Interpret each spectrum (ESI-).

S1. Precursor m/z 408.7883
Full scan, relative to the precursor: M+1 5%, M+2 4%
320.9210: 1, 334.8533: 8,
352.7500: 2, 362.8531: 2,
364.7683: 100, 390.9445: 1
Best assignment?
Likely inorganic or metal-containing ion. tR 308 s. Collision energy 35.

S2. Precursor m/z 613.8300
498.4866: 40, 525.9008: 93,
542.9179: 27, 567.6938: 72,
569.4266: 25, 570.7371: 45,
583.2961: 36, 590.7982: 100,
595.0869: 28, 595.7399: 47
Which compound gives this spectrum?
Likely inorganic or metal-containing ion. The spectrum may be mixed. tR 315 s. Collision energy 35.

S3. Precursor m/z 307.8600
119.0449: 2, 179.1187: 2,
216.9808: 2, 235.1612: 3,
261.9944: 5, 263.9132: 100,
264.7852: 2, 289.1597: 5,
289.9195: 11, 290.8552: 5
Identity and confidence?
Likely inorganic or metal-containing ion. The spectrum may be mixed. tR 313 s. Collision energy 35.

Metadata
Listed for the study as a whole: food metagenome, blank sample
Acquired on: LTQ-FT (Thermo Fisher Scientific)
Sample: food: Cheese (Parmesan); organism: food metagenome
Study: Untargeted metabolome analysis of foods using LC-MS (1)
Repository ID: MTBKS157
